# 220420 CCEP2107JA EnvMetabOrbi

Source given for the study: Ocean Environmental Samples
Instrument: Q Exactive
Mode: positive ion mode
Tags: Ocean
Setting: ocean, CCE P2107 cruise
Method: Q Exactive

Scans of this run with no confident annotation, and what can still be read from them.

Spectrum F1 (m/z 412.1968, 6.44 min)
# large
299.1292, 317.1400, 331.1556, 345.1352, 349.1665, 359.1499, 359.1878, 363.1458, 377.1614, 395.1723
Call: Likely formula C20H26O8 ([M+NH4]+, ion C20H30NO8+).

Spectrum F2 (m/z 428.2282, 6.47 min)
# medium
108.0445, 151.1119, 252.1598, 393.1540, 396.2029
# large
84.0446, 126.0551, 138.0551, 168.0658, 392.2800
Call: Ion formula probably C21H34NO8+.
Peaks: 151.1119 = C10H15O+ | 168.0658 = C8H10NO3+ | 252.1598 = C14H22NO3+ | 396.2029 = C20H30NO7+ (CH4O lost)

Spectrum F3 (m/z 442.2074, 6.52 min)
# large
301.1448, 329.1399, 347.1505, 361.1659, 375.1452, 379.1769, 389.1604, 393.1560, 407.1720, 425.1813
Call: Likely formula C21H28O9 ([M+NH4]+, ion C21H32NO9+).

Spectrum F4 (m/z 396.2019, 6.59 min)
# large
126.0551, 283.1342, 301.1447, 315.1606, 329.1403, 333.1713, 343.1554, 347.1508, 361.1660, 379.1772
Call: Composition C20H30NO7+; not identified further.

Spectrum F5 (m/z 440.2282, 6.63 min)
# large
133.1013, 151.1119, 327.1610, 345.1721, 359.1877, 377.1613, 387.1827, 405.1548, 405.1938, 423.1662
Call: Composition C22H34NO8+; not identified further. A better scan would help confirm this.

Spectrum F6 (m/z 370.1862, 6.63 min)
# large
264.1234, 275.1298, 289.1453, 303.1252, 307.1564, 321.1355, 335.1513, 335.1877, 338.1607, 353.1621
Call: Composition C18H28NO7+; not identified further. A better scan would help confirm this.

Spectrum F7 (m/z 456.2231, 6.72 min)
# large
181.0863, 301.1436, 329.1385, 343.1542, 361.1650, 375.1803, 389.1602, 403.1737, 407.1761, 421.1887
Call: Likely formula C22H30O9 ([M+NH4]+, ion C22H34NO9+).
Peaks: 181.0863 = C10H13O3+ | 329.1385 = C19H21O5+ | 343.1542 = C20H23O5+ | 361.1650 = C20H25O6+ (C2H9NO3 lost) | 375.1803 = C21H27O6+ (CH7NO3 lost) | 389.1602 = C21H25O7+ (CH9NO2 lost)

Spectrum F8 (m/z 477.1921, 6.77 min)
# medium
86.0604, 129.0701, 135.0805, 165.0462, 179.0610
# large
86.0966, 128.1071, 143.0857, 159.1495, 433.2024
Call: Precursor loses CO2 to 433.2024. Fragments with one fitting formula: 159.1495 C8H19N2O+, 143.0857 C11H11+, 135.0805 C9H11O+, 129.0701 C10H9+, 128.1071 C7H14NO+, 86.0966 C5H12N+, 86.0604 C4H8NO+. Possible markers: 86.0966 (leucine or isoleucine immonium). Formula candidates: C29H25N4O3+, score 0.26; C16H33N2O14+, score 0.11.

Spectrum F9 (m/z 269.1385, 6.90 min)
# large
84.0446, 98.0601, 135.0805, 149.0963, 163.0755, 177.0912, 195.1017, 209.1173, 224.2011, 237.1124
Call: Likely formula C14H20O5 ([M+H]+, ion C14H21O5+).
Peaks: 135.0805 = C9H11O+ | 163.0755 = C10H11O2+ | 177.0912 = C11H13O2+ (C3H8O3 lost) | 195.1017 = C11H15O3+ (C3H6O2 lost) | 209.1173 = C12H17O3+ (C2H4O2 lost) | 237.1124 = C13H17O4+ (CH4O lost)

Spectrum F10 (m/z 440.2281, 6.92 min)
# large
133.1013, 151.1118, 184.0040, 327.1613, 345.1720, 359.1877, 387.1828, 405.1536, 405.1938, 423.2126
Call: Composition C22H34NO8+; not identified further. A better scan would help confirm this.

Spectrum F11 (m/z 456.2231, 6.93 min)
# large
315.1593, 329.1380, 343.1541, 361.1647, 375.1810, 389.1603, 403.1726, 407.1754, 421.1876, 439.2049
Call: Likely formula C22H30O9 ([M+NH4]+, ion C22H34NO9+).
Peaks: 315.1593 = C19H23O4+ | 329.1380 = C19H21O5+ | 343.1541 = C20H23O5+ | 361.1647 = C20H25O6+ (C2H9NO3 lost) | 375.1810 = C21H27O6+ (CH7NO3 lost) | 389.1603 = C21H25O7+ (CH9NO2 lost)

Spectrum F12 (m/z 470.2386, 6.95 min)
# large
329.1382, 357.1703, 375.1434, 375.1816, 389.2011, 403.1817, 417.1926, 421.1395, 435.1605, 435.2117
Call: Likely formula C23H32O9 ([M+NH4]+, ion C23H36NO9+).

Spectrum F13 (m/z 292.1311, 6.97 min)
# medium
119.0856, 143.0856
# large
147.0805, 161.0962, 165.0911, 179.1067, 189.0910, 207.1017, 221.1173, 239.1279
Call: Formula candidates: C12H23NO5P+, score 0.70. If right, neutral C12H22NO5P, [M+H]+. Under C12H23NO5P+: fragment formulas: 189.0910 C12H13O2+, 179.1067 C11H15O2+, 165.0911 C10H13O2+, 161.0962 C11H13O+, 147.0805 C10H11O+, 143.0856 C11H11+, 119.0856 C9H11+.

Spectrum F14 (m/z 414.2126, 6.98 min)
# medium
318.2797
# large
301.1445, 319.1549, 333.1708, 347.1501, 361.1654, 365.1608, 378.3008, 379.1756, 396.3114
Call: Likely formula C20H28O8 ([M+NH4]+, ion C20H32NO8+).
Peaks: 301.1445 = C18H21O4+ | 319.1549 = C18H23O5+ (C2H9NO3 lost) | 333.1708 = C19H25O5+ (CH7NO3 lost) | 347.1501 = C19H23O6+ (CH9NO2 lost) | 361.1654 = C20H25O6+ (2 H2O + NH3 lost) | 365.1608 = C19H25O7+ (CH7NO lost) | 379.1756 = C20H27O7+ (H2O + NH3 lost)

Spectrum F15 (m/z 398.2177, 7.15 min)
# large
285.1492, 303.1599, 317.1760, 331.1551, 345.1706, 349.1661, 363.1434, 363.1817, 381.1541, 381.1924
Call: Likely formula C20H28O7 ([M+NH4]+, ion C20H32NO7+).
Peaks: 285.1492 = C18H21O3+ | 303.1599 = C18H23O4+ (C2H9NO3 lost) | 317.1760 = C19H25O4+ (CH7NO3 lost) | 331.1551 = C19H23O5+ (CH9NO2 lost) | 345.1706 = C20H25O5+ (2 H2O + NH3 lost)

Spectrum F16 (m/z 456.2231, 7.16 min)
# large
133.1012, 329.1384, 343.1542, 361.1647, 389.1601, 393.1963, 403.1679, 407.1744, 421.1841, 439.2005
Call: Likely formula C22H30O9 ([M+NH4]+, ion C22H34NO9+).
Peaks: 329.1384 = C19H21O5+ | 343.1542 = C20H23O5+ | 361.1647 = C20H25O6+ (C2H9NO3 lost) | 389.1601 = C21H25O7+ (CH9NO2 lost)

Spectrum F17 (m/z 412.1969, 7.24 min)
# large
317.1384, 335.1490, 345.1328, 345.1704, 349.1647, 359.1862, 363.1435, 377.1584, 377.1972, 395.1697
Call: Likely formula C20H26O8 ([M+NH4]+, ion C20H30NO8+).
Peaks: 317.1384 = C18H21O5+ (C2H9NO3 lost) | 335.1490 = C18H23O6+ (C2H7NO2 lost) | 345.1328 = C19H21O6+ (CH9NO2 lost) | 349.1647 = C19H25O6+ (CH5NO2 lost) | 363.1435 = C19H23O7+ (CH7NO lost) | 395.1697 = C20H27O8+ (NH3 lost)

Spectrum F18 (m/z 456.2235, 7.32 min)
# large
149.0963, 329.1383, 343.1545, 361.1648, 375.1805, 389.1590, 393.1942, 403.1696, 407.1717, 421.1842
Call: Likely formula C22H30O9 ([M+NH4]+, ion C22H34NO9+).
Peaks: 329.1383 = C19H21O5+ | 343.1545 = C20H23O5+ | 361.1648 = C20H25O6+ (C2H9NO3 lost) | 375.1805 = C21H27O6+ (CH7NO3 lost) | 389.1590 = C21H25O7+ (CH9NO2 lost)

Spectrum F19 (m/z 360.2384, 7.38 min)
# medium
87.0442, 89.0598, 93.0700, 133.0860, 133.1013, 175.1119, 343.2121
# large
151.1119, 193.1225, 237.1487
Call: Ion formula probably C18H34NO6+.
Peaks: 87.0442 = C4H7O2+ | 89.0598 = C4H9O2+ | 93.0700 = C7H9+ | 151.1119 = C10H15O+ | 175.1119 = C12H15O+ | 193.1225 = C12H17O2+ | 343.2121 = C18H31O6+ (NH3 lost)

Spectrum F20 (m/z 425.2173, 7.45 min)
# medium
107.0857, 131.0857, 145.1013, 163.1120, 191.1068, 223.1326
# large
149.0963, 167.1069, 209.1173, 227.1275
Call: Likely formula C22H32O8 ([M+H]+, ion C22H33O8+).
Peaks: 107.0857 = C8H11+ | 163.1120 = C11H15O+ | 167.1069 = C10H15O2+ | 191.1068 = C12H15O2+ | 209.1173 = C12H17O3+ | 223.1326 = C13H19O3+ | 227.1275 = C12H19O4+

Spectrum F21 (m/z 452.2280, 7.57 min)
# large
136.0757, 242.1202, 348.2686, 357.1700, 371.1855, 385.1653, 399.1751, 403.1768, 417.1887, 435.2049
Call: Composition C23H34NO8+; not identified further.
Peaks: 357.1700 = C21H25O5+ (C2H9NO3 lost) | 371.1855 = C22H27O5+ (CH7NO3 lost) | 385.1653 = C22H25O6+ (CH9NO2 lost)

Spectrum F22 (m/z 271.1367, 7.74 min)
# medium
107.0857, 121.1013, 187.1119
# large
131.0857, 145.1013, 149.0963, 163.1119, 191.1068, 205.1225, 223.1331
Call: Ion formula probably C14H23O3S+.
Peaks: 107.0857 = C8H11+ | 121.1013 = C9H13+ | 163.1119 = C11H15O+ | 187.1119 = C13H15O+ (CH8O2S lost) | 191.1068 = C12H15O2+ (C2H8OS lost) | 205.1225 = C13H17O2+ (CH6OS lost) | 223.1331 = C13H19O3+ (CH4S lost)

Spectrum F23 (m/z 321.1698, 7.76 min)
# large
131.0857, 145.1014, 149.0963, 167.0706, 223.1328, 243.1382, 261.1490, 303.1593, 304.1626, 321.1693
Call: Likely formula C18H24O5 ([M+H]+, ion C18H25O5+).
Peaks: 167.0706 = C9H11O3+ | 223.1328 = C13H19O3+ (C5H6O2 lost) | 243.1382 = C16H19O2+ (C2H6O3 lost) | 261.1490 = C16H21O3+ (C2H4O2 lost) | 303.1593 = C18H23O4+ (H2O lost) | 321.1693 = C18H25O5+ precursor

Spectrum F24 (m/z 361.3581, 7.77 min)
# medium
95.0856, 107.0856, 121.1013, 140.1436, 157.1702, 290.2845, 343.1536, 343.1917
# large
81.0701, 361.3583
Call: Likely formula C24H44N2 ([M+H]+, ion C24H45N2+).
Peaks: 81.0701 = C6H9+ | 95.0856 = C7H11+ | 107.0856 = C8H11+ | 121.1013 = C9H13+ | 140.1436 = C9H18N+ | 157.1702 = C9H21N2+ | 290.2845 = C20H36N+ (C4H9N lost) | 361.3583 = C24H45N2+ precursor

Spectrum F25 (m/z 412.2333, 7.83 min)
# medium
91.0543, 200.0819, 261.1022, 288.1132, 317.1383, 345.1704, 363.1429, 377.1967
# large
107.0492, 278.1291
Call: Composition C21H34NO7+; not identified further. A better scan would help confirm this.

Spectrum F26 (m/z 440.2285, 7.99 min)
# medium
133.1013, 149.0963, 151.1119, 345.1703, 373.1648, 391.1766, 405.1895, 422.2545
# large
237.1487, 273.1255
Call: Likely formula C22H30O8 ([M+NH4]+, ion C22H34NO8+).
Peaks: 151.1119 = C10H15O+ | 237.1487 = C14H21O3+ | 345.1703 = C20H25O5+ (C2H9NO3 lost) | 373.1648 = C21H25O6+ (CH9NO2 lost) | 391.1766 = C21H27O7+ (CH7NO lost)

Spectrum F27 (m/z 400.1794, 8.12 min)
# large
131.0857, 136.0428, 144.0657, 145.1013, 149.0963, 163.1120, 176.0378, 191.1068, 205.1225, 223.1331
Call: Likely formula C19H29NO6S ([M+H]+, ion C19H30NO6S+).
Peaks: 136.0428 = C4H10NO2S+ | 144.0657 = C6H10NO3+ | 163.1120 = C11H15O+ | 176.0378 = C6H10NO3S+ | 191.1068 = C12H15O2+ | 205.1225 = C13H17O2+ | 223.1331 = C13H19O3+

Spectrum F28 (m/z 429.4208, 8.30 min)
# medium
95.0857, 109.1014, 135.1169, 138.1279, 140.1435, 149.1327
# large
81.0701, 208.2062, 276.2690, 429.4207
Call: [M+H]+ of C29H52N2; a weak lead is CC(C)=CCNCCCCN(CC=C(C)C)CC1C(C)=CCC2C(C)(C)CCCC12C or something close to it.
Peaks: 81.0701 = C6H9+ | 95.0857 = C7H11+ | 109.1014 = C8H13+ | 135.1169 = C10H15+ | 138.1279 = C9H16N+ | 140.1435 = C9H18N+ | 149.1327 = C11H17+ | 208.2062 = C14H26N+ | 276.2690 = C19H34N+ | 429.4207 = C29H53N2+ precursor
Ranked candidates for C29H52N2 [M+H]+: CC(C)=CCNCCCCN(CC=C(C)C)CC1C(C)=CCC2C(C)(C)CCCC12C (0.19) | CC(C)=CCCC(C)=CCCC(C)=CCNCCCCNCC=C(C)CCC=C(C)C (in silico) (0.10) | not listed (0.71)

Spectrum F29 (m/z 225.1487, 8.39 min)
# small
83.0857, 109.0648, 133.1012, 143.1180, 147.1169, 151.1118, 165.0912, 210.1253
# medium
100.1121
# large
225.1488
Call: Likely formula C13H20O3 ([M+H]+, ion C13H21O3+).
Peaks: 83.0857 = C6H11+ | 109.0648 = C7H9O+ | 147.1169 = C11H15+ (C2H6O3 lost) | 151.1118 = C10H15O+ (C3H6O2 lost) | 165.0912 = C10H13O2+ (C3H8O lost) | 210.1253 = C12H18O3+• | 225.1488 = C13H21O3+ precursor

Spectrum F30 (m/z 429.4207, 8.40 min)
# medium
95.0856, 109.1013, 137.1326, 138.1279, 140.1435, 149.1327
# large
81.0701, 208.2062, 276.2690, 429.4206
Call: [M+H]+ of C29H52N2; a weak lead is CC(C)=CCNCCCCN(CC=C(C)C)CC1C(C)=CCC2C(C)(C)CCCC12C or something close to it.
Peaks: 81.0701 = C6H9+ | 95.0856 = C7H11+ | 109.1013 = C8H13+ | 137.1326 = C10H17+ | 138.1279 = C9H16N+ | 140.1435 = C9H18N+ | 149.1327 = C11H17+ | 208.2062 = C14H26N+ | 276.2690 = C19H34N+ | 429.4206 = C29H53N2+ precursor
Ranked candidates for C29H52N2 [M+H]+: CC(C)=CCNCCCCN(CC=C(C)C)CC1C(C)=CCC2C(C)(C)CCCC12C (0.19) | CC(C)=CCCC(C)=CCCC(C)=CCNCCCCNCC=C(C)CCC=C(C)C (in silico) (0.10) | not listed (0.71)

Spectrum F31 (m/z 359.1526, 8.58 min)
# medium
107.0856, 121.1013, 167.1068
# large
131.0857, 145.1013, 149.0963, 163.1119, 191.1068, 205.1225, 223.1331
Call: Likely formula C17H26O6S ([M+H]+, ion C17H27O6S+).
Peaks: 107.0856 = C8H11+ | 121.1013 = C9H13+ | 163.1119 = C11H15O+ | 167.1068 = C10H15O2+ | 191.1068 = C12H15O2+ | 205.1225 = C13H17O2+ | 223.1331 = C13H19O3+

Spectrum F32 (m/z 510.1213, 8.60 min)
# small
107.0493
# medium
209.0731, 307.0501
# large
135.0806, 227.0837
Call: Fragments with one fitting formula: 135.0806 C9H11O+. Formula candidates: C17H29KNO14+, score 0.43.

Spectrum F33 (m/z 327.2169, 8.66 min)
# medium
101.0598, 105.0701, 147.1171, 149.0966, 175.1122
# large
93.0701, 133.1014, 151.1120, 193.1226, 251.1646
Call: Likely formula C18H30O5 ([M+H]+, ion C18H31O5+).
Peaks: 93.0701 = C7H9+ | 101.0598 = C5H9O2+ | 105.0701 = C8H9+ | 147.1171 = C11H15+ | 151.1120 = C10H15O+ | 175.1122 = C12H15O+ | 193.1226 = C12H17O2+ | 251.1646 = C15H23O3+ (C3H8O2 lost)

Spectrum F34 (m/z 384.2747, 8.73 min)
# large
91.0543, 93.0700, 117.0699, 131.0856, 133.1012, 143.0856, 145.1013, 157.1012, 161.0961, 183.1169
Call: Likely formula C21H34O5 ([M+NH4]+, ion C21H38NO5+).
Peaks: 91.0543 = C7H7+ | 93.0700 = C7H9+ | 117.0699 = C9H9+ | 143.0856 = C11H11+ | 157.1012 = C12H13+ | 161.0961 = C11H13O+ | 183.1169 = C14H15+
